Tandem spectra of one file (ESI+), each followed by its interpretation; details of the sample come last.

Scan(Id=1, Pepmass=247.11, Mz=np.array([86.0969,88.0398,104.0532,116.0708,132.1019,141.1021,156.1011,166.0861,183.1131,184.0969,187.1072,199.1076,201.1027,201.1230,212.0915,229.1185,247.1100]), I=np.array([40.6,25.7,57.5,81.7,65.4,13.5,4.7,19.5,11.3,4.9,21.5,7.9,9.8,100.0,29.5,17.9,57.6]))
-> Small ions: 132.1019 C6H14NO2+, 116.0708 C5H10NO2+, 88.0398 C3H6NO2+, 86.0969 C5H12N+. Commonly read as 86.0969 (leucine or isoleucine immonium), though other structures fit. RT 1.2 min.

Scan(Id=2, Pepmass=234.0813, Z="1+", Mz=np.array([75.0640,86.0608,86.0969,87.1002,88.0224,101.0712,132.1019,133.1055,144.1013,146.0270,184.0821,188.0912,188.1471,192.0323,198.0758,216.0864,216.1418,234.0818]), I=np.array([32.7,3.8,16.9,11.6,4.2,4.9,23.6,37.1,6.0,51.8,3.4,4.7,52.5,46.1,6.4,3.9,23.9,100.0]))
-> Small ions: 132.1019 C6H14NO2+, 86.0969 C5H12N+, 86.0608 C4H8NO+. Commonly read as 86.0969 (leucine or isoleucine immonium), though other structures fit. RT 1.1 min.

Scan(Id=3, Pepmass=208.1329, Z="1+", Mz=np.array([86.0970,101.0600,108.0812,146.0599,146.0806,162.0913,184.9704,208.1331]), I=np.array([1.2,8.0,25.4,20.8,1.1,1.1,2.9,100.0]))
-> Small ions: 108.0812 C7H10N+, 101.0600 C5H9O2+. RT 1.2 min.

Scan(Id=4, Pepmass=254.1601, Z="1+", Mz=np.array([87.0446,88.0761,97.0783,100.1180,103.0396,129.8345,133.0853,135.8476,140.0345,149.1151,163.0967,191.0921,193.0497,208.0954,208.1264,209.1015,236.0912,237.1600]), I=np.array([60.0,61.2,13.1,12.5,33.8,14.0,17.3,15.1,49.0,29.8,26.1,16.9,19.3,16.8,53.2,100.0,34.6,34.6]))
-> Small ions: 88.0761 C4H10NO+. RT 1.2 min.

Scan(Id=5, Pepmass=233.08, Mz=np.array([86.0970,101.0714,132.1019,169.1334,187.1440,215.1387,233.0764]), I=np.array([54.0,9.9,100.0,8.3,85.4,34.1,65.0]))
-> Small ions: 101.0714 C4H9N2O+, 86.0970 C5H12N+. Commonly read as 86.0970 (leucine or isoleucine immonium), though other structures fit. RT 1.2 min.

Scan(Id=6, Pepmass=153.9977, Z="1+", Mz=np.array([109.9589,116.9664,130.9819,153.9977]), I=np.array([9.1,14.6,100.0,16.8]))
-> Likely inorganic or metal-containing ion. RT 1.2 min.

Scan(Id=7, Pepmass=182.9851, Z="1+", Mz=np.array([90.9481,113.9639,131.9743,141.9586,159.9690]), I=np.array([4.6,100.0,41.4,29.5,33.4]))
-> Likely inorganic or metal-containing ion. RT 1.2 min.

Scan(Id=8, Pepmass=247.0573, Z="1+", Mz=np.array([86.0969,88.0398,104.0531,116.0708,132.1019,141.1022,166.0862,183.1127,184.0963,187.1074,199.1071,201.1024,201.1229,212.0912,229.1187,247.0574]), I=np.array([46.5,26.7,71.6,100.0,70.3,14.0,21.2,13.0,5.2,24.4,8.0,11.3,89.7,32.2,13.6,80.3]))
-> Small ions: 116.0708 C5H10NO2+, 88.0398 C3H6NO2+. RT 1.2 min.

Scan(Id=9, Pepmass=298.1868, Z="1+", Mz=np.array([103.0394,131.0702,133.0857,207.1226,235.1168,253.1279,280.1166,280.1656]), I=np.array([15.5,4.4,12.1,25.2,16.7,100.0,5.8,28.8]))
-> Unknown. RT 1.3 min.

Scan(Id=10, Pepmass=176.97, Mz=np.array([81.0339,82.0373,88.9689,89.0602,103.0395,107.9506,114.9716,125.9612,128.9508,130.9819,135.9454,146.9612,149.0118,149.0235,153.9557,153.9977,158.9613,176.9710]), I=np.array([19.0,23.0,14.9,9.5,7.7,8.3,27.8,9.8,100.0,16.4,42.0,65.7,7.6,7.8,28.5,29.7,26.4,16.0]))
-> Likely inorganic or metal-containing ion. RT 1.2 min.

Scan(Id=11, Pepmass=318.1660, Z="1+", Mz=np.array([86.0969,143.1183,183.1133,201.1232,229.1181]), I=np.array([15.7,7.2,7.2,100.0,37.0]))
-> Small ions: 143.1183 C7H15N2O+, 86.0969 C5H12N+. Commonly read as 86.0969 (leucine or isoleucine immonium), though other structures fit. RT 1.2 min.

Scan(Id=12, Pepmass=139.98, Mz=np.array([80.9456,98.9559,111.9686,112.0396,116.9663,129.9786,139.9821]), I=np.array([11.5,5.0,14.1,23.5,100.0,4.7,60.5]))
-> Likely inorganic or metal-containing ion. RT 1.1 min.

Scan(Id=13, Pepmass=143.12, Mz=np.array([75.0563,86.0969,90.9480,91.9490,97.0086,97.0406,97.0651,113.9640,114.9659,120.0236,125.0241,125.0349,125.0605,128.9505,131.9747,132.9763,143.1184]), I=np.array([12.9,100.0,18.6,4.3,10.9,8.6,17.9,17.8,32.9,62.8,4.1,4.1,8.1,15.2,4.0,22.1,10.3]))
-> Small ions: 97.0651 C6H9O+, 86.0969 C5H12N+. Commonly read as 86.0969 (leucine or isoleucine immonium), though other structures fit. RT 1.2 min.

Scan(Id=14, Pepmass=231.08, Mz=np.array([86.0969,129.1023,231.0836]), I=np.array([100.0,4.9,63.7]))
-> Small ions: 86.0969 C5H12N+. Commonly read as 86.0969 (leucine or isoleucine immonium), though other structures fit. RT 1.3 min.

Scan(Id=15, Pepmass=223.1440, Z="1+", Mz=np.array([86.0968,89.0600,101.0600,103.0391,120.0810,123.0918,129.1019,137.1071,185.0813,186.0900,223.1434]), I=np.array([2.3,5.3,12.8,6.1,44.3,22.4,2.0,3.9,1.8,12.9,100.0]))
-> Small ions: 137.1071 C8H13N2+, 123.0918 C7H11N2+, 120.0810 C8H10N+, 101.0600 C5H9O2+, 89.0600 C4H9O2+, 86.0968 C5H12N+. Commonly read as 120.0810 (phenylalanine immonium), though other structures fit. RT 1.2 min.

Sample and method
Sample origin: Homo sapiens
MS platform: Q Exactive
Run details: method: Q Exactive; material: feces
Dataset: AMG SeedGrant
Keywords: fecal, American gut, uk gut
MassIVE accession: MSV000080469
